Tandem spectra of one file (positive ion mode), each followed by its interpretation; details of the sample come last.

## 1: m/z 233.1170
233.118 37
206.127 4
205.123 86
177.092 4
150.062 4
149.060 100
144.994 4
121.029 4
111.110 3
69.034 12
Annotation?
By mass alone: 69.034 C4H5O+. No formula scored well. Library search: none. Retention time: 40.5 min.

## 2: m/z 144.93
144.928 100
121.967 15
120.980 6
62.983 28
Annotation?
Reads as inorganic or metal-containing ion. Confidence 0.80. Retention time: 17.2 min.

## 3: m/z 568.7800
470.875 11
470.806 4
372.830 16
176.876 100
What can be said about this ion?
Reads as inorganic or metal-containing ion. Confidence 0.80. Retention time: 14.9 min.

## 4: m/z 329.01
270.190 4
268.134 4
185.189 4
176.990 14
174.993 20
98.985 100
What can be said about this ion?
No formula scored well. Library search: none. Retention time: 20.2 min.

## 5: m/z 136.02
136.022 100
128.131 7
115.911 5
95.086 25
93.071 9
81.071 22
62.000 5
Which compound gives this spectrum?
No formula scored well. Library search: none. Retention time: 39.6 min.

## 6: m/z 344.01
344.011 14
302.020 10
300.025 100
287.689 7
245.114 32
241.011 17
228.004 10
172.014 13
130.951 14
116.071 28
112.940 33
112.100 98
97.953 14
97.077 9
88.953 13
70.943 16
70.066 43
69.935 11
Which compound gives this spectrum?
By mass alone: 116.071 C5H10NO2+, 97.077 C5H9N2+, 70.066 C4H8N+. Often a marker: 70.066 (proline immonium); isomers are possible. No formula scored well. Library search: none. Retention time: 12.3 min.

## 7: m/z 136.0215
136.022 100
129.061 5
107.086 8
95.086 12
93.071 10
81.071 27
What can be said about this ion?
No formula scored well. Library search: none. Retention time: 38.6 min.

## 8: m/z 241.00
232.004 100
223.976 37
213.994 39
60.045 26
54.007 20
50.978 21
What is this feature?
No formula scored well. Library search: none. Retention time: 16.4 min.

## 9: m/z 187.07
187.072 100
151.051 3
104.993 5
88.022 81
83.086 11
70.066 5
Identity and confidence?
No formula scored well. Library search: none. Retention time: 12.1 min.

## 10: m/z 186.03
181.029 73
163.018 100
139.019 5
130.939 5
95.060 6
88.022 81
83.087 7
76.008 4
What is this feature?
No formula scored well. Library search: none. Retention time: 35.5 min.

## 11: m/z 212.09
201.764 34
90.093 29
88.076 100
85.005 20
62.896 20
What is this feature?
By mass alone: 90.093 C4H12NO+, 88.076 C4H10NO+. No formula scored well. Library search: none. Retention time: 15.9 min.

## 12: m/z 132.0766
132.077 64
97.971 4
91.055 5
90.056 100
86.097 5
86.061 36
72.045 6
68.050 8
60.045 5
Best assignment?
By mass alone: 90.056 C3H8NO2+, 86.061 C4H8NO+, 72.045 C3H6NO+, 60.045 C2H6NO+. No formula scored well. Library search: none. Retention time: 11.2 min.

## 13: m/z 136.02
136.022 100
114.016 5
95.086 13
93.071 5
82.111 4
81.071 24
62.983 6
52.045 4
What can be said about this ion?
No formula scored well. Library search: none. Retention time: 40.0 min.

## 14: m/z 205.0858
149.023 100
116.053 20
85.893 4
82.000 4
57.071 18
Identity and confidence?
By mass alone: 57.071 C4H9+. No formula scored well. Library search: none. Retention time: 32.7 min.

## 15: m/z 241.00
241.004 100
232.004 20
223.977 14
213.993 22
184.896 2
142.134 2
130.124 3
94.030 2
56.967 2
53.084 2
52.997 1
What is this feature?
No formula scored well. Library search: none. Retention time: 28.7 min.

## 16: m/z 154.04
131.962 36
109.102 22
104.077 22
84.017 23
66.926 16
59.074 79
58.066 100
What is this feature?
No formula scored well. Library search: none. Retention time: 35.4 min.

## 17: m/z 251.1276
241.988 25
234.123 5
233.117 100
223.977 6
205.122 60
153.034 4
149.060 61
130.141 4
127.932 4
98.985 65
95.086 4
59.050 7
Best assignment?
By mass alone: 59.050 C3H7O+. No formula scored well. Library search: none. Retention time: 40.6 min.

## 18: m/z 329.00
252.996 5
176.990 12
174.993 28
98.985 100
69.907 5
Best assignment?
No formula scored well. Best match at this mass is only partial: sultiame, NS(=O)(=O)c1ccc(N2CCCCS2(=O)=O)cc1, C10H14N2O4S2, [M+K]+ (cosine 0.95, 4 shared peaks). Retention time: 16.3 min.

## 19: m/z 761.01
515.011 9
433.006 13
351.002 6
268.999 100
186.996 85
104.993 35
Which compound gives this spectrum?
Reads as salt cluster ion (C18H27O18Na10+). Confidence 0.63. Retention time: 16.8 min.

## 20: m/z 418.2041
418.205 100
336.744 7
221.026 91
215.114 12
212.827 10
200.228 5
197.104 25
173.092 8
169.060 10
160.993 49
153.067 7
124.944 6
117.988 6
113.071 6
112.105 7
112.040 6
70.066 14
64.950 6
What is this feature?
By mass alone: 113.071 C5H9N2O+, 112.040 C5H6NO2+, 70.066 C4H8N+. Often a marker: 70.066 (proline immonium); isomers are possible. No formula scored well. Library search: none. Retention time: 13.5 min.

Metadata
Species: Mesorhizobium_sp
Acquired on: Q Exactive
Study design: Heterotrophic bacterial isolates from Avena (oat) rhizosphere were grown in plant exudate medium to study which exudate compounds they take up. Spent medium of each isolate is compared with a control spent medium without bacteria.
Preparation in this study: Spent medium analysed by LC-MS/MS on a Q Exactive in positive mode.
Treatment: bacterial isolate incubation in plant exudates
Material: spent medium
Strain: URHA0056
Method: Q Exactive, positive mode, LC-MS/MS
Title: Avena isolates exudates uptake
Accession: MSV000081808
